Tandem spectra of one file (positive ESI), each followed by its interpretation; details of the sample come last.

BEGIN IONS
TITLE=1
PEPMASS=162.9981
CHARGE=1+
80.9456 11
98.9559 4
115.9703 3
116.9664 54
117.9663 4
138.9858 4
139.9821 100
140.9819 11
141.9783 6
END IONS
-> Reads as inorganic or metal-containing ion. tR 72 s.

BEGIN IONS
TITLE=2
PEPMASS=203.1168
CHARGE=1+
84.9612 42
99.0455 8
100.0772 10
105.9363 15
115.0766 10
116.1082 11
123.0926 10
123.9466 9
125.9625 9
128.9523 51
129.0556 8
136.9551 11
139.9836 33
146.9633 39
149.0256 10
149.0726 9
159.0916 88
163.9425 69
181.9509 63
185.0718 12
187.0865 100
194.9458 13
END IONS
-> Small ions: 123.0926 C7H11N2+, 100.0772 C5H10NO+. tR 72 s.

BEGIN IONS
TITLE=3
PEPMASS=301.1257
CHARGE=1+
84.9605 2
89.0611 12
100.0772 3 C5H10NO+
102.0924 3 C5H12NO+
133.0872 3
149.0721 5 C8H9N2O+
214.0617 12 C11H8N3O2+
228.9784 3
239.8109 2
257.0992 3
278.8991 3
283.1793 5
301.1261 100 C13H18N4NaO3+ (precursor)
END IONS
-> Ion formula probably C13H18N4NaO3+. This ion alone may not settle the call. tR 74 s.

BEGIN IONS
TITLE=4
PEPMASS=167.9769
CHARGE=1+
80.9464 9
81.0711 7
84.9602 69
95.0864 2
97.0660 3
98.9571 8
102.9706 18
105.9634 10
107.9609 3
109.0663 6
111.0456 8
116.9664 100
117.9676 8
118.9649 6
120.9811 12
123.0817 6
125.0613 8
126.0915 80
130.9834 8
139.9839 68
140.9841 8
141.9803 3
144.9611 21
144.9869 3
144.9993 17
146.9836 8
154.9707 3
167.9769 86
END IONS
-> Reads as inorganic or metal-containing ion. tR 73 s.

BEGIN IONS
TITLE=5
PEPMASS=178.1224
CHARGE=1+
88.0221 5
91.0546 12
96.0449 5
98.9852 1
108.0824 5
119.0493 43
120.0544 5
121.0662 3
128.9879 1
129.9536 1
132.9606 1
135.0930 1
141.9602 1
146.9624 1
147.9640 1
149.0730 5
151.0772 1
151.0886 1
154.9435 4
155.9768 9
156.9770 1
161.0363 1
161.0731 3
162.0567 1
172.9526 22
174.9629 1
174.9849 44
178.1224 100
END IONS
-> Ion formula C11H16NO+; adduct and structure open. tR 73 s.

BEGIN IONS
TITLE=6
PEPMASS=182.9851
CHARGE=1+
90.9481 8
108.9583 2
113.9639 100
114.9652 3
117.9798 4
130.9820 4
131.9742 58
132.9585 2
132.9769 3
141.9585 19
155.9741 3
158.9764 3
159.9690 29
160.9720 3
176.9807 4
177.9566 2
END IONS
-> Reads as inorganic or metal-containing ion. tR 70 s.

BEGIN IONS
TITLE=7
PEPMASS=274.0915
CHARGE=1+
84.9609 6
100.0770 7 C5H10NO+
166.8421 5
188.0822 33 C10H10N3O+
214.0587 56 C9H9N3NaO2+
222.1609 5
231.0890 29
232.9317 7
234.9542 16
247.0512 6
257.0646 38 C10H10N4NaO3+
266.9145 6
274.0916 100 C10H13N5NaO3+ (precursor)
END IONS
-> Ion formula probably C10H13N5NaO3+. tR 71 s.

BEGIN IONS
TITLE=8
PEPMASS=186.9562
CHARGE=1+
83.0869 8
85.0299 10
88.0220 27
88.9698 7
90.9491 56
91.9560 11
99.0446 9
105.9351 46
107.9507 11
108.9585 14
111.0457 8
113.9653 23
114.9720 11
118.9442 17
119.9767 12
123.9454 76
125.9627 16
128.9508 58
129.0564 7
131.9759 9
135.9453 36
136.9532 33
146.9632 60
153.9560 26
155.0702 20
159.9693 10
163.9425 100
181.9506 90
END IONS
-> Reads as inorganic or metal-containing ion. tR 70 s.

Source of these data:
Species: Homo sapiens
Acquired on: Q Exactive
Preparation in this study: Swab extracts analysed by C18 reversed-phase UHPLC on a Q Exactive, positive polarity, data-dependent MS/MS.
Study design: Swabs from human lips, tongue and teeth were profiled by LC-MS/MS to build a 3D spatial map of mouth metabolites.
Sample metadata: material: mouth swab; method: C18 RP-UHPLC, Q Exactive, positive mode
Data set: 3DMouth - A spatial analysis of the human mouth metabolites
